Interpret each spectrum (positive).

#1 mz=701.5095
95.086 = 7.53 [C7H11+], 148.999 = 9.23, 183.042 = 13.01 [C5H12O5P+], 239.238 = 7.60 [C16H31O+], 263.239 = 10.13, 313.274 = 15.01 [C19H37O3+],
559.469 = 19.53, 560.480 = 10.27 [C36H64O4+•], 573.493 = 28.05, 574.496 = 17.90 [C37H66O4+•], 575.504 = 100.00 [C37H67O4+], 576.505 = 46.58,
577.519 = 67.38 [C37H69O4+], 578.526 = 21.51
ID: Tentatively 1-palmitoyl-2-linoleoyl-glycero-3-phosphoethanol, CCCCCC=CCC=CCCCCCCCC(=O)OC(COC(=O)CCCCCCCCCCCCCCC)COP(=O)(O)OCC or a related isomer (C39H73O8P, [M+H]+). Eluted at 615 s.
Candidates for C39H73O8P [M+H]+, with the chance of each: 1-palmitoyl-2-linoleoyl-glycero-3-phosphoethanol, CCCCCC=CCC=CCCCCCCCC(=O)OC(COC(=O)CCCCCCCCCCCCCCC)COP(=O)(O)OCC: 54% | CCCCCC=CCC=CCCCCCCCC(=O)OCC(COP(=O)(O)OCC)OC(=O)CCCCCCCCCCCCCCC: 13% | CCCCCC=CCC=CCCCCCCCC(=O)OC(COC(=O)C(C)CCCCCCCCCCCCC)COP(=O)(O)OCC: 3% | something else: 30%

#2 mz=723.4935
109.101 = 2.83, 148.998 = 11.90, 249.222 = 3.74, 263.238 = 4.39 [C18H31O+], 292.264 = 3.33, 306.281 = 2.92,
337.277 = 3.44, 575.503 = 3.04, 577.520 = 3.60, 585.488 = 100.00 [C38H65O4+], 586.492 = 26.34, 597.487 = 4.40,
599.505 = 4.97 [C39H67O4+], 723.494 = 5.22 [C41H72O8P+ precursor]
ID: Tentative composition C41H72O8P+. A better scan would help confirm this. Eluted at 616 s.
Candidates for C41H71O8P [M+H]+, with the chance of each: CCC=CCC=CCC=CCCCCCCCC(=O)OC(COC(=O)CCCCCCCC=CCC=CCCCCC)COP(=O)(O)OCC: 21% | something else: 79%

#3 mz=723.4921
148.997 = 30.54 [C2H7NaO4P+], 263.235 = 7.58 [C16H32NaO+], 306.282 = 4.30, 337.273 = 5.80, 577.522 = 9.95 [C37H69O4+], 578.522 = 5.26,
585.488 = 100.00, 586.493 = 25.90, 587.493 = 5.02, 595.470 = 4.74, 597.485 = 8.42, 599.503 = 13.66 [C37H68NaO4+],
721.474 = 7.09, 723.494 = 12.50 [C39H73NaO8P+ precursor]
ID: C39H73NaO8P+; most likely C39H73O8P as [M+Na]+. No structure assigned. This ion alone may not settle the call. Eluted at 623 s.

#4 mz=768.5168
184.073 = 55.66 [C5H15NO4P+], 185.078 = 3.77, 291.233 = 38.60 [C19H31O2+], 292.238 = 9.35, 306.283 = 5.54, 329.249 = 3.53,
337.276 = 3.58, 347.258 = 21.00 [C22H35O3+], 348.267 = 5.61 [C18H39NO3P+], 627.499 = 100.00 [C40H67O5+], 628.503 = 39.28, 629.506 = 8.49,
765.576 = 4.86, 766.588 = 3.58
ID: Tentative composition C42H75NO9P+. Class: Glycerophospholipids. Eluted at 624 s.

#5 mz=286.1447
115.054 = 21.79 [C9H7+], 135.044 = 49.37 [C8H7O2+], 143.050 = 28.03 [C10H7O+], 171.046 = 16.98, 173.060 = 10.56 [C11H9O2+], 201.055 = 100.00 [C12H9O3+],
202.058 = 11.26, 210.884 = 9.31, 228.894 = 17.15, 230.890 = 11.61, 233.898 = 8.72, 238.877 = 7.07,
251.914 = 9.58, 286.145 = 16.63 [C17H20NO3+ precursor]
ID: The ion is C17H20NO3+. Class: Benzodioxoles. A better scan would help confirm this. Eluted at 629 s.

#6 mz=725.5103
148.997 = 100.00 [C2H7NaO4P+], 167.006 = 11.14, 575.504 = 25.98, 577.520 = 24.37 [C37H69O4+], 585.488 = 18.86, 597.483 = 39.82,
598.485 = 18.86, 599.498 = 44.07, 600.502 = 19.06, 601.518 = 27.25 [C37H70NaO4+], 603.531 = 18.20 [C37H72NaO4+], 722.484 = 17.68,
723.492 = 57.96, 725.506 = 43.51 [C39H75NaO8P+ precursor]
ID: C39H75NaO8P+; most likely C39H75O8P as [M+Na]+. No structure assigned. Class: Glycerophospholipids. Eluted at 641 s.
Candidates for C39H75O8P [M+Na]+, with the chance of each: 1-palmitoyl-2-oleoyl-glycero-3-phosphoethanol, CCCCCCCCC=CCCCCCCCC(=O)OC(COC(=O)CCCCCCCCCCCCCCC)COP(=O)(O)OCC: 30% | CCCCCCCCC=CCCCCCCCC(=O)OCC(COP(=O)(O)OCC)OC(=O)CCCCCCCCCCCCCCC: 11% | something else: 59%

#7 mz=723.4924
148.998 = 100.00 [C2H7NaO4P+], 167.007 = 11.19 [C2H9NaO5P+], 575.503 = 13.04, 576.508 = 11.35, 577.515 = 21.58 [C35H70NaO4+], 578.523 = 9.05,
595.471 = 27.76, 596.477 = 10.40, 597.487 = 25.76, 598.491 = 12.08, 599.502 = 32.42 [C37H68NaO4+], 600.502 = 8.83,
721.479 = 28.56, 723.492 = 40.31 [C39H73NaO8P+ precursor]
ID: Tentatively CCCCCC=CCC=CCCCCCCCC(=O)OCC(COP(=O)(O)OCC)OC(=O)CCCCCCCCCCCCCCC or a related isomer (C39H73O8P, [M+Na]+). Class: Glycerophospholipids. Eluted at 657 s.
Candidates for C39H73O8P [M+Na]+, with the chance of each: 1-palmitoyl-2-linoleoyl-glycero-3-phosphoethanol, CCCCCC=CCC=CCCCCCCCC(=O)OC(COC(=O)CCCCCCCCCCCCCCC)COP(=O)(O)OCC: 30% | CCCCCC=CCC=CCCCCCCCC(=O)OCC(COP(=O)(O)OCC)OC(=O)CCCCCCCCCCCCCCC: 20% | CCCCCC=CCC=CCCCCCCCC(=O)OC(COC(=O)C(C)CCCCCCCCCCCCC)COP(=O)(O)OCC: 4% | something else: 46%

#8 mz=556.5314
109.102 = 3.46, 254.285 = 9.25 [C17H36N+], 266.285 = 39.97 [C18H36N+], 267.292 = 8.92, 272.259 = 15.75 [C16H34NO2+], 273.260 = 3.88,
284.296 = 64.40 [C18H38NO+], 285.299 = 11.98, 520.509 = 10.11 [C34H66NO2+], 521.508 = 8.04, 538.520 = 100.00 [C34H68NO3+], 539.526 = 36.50,
540.527 = 6.77, 556.535 = 4.79 [C34H70NO4+ precursor]
ID: Likely the lipid Cer 34:0;O3 (C34H69NO4, [M+H]+). Eluted at 676 s.

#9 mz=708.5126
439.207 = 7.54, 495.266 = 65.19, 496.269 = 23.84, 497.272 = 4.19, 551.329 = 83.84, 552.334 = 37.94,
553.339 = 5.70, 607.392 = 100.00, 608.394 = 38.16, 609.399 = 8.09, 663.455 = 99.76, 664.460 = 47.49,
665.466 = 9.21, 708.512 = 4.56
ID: Neutral losses: C2H7N to 663.455. Ranked ion formulas (unconfirmed): C44H71NO4P+ (62% of fragment height). Eluted at 708 s.

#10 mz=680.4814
439.206 = 21.47, 495.266 = 89.16 [C30H40O4P+], 496.271 = 32.30, 551.328 = 100.00 [C34H48O4P+], 552.330 = 42.31, 553.336 = 6.32,
607.308 = 6.32, 607.391 = 91.06 [C38H56O4P+], 608.393 = 48.00, 609.402 = 5.33, 663.454 = 73.68 [C42H64O4P+], 664.456 = 30.10,
665.458 = 6.67, 677.457 = 5.08
ID: Likely Tris(2,4-di-tert-butylphenyl)phosphate, CC(C)(C)c1ccc(OP(=O)(Oc2ccc(C(C)(C)C)cc2C(C)(C)C)Oc2ccc(C(C)(C)C)cc2C(C)(C)C)c(C(C)(C)C)c1 (C42H63O4P, [M+NH4]+). Eluted at 710 s.
Candidates for C42H63O4P [M+NH4]+, with the chance of each: Tris(2,4-di-tert-butylphenyl)phosphate, CC(C)(C)c1ccc(OP(=O)(Oc2ccc(C(C)(C)C)cc2C(C)(C)C)Oc2ccc(C(C)(C)C)cc2C(C)(C)C)c(C(C)(C)C)c1: 80% | something else: 20%

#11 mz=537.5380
203.052 = 1.15, 254.247 = 1.00, 281.297 = 12.60, 282.280 = 100.00 [C18H36NO+], 283.284 = 18.18, 284.287 = 2.09,
299.307 = 18.76 [C18H39N2O+], 300.308 = 4.14, 310.310 = 2.23, 537.535 = 3.49 [C34H69N2O2+ precursor]
ID: Tentatively N-[2-(hexadecanoylamino)ethyl]hexadecanamide, CCCCCCCCCCCCCCCC(=O)NCCNC(=O)CCCCCCCCCCCCCCC or a related isomer (C34H68N2O2, [M+H]+). Class: Fatty Acyls. Eluted at 719 s.
Candidates for C34H68N2O2 [M+H]+, with the chance of each: N-[2-(hexadecanoylamino)ethyl]hexadecanamide, CCCCCCCCCCCCCCCC(=O)NCCNC(=O)CCCCCCCCCCCCCCC: 68% | something else: 32%

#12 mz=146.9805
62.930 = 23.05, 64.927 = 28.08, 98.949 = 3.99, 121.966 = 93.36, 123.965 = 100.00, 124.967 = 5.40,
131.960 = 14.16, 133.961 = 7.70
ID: Reads as inorganic or metal-containing ion. Eluted at 786 s.

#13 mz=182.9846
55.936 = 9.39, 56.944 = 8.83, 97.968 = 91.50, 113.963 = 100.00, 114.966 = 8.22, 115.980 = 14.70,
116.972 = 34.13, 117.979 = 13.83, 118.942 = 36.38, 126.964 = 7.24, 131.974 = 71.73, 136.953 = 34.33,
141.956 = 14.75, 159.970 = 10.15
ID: Reads as inorganic or metal-containing ion. Eluted at 801 s.

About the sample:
Source given for the study: food metagenome
Mass spectrometer: maXis
Study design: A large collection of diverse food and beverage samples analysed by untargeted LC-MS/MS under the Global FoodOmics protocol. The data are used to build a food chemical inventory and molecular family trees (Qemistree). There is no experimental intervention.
Method: dilution 1x
Material: mushroom
Project: GFOP - subsets - Qemistree
Keywords: food, global foodomics
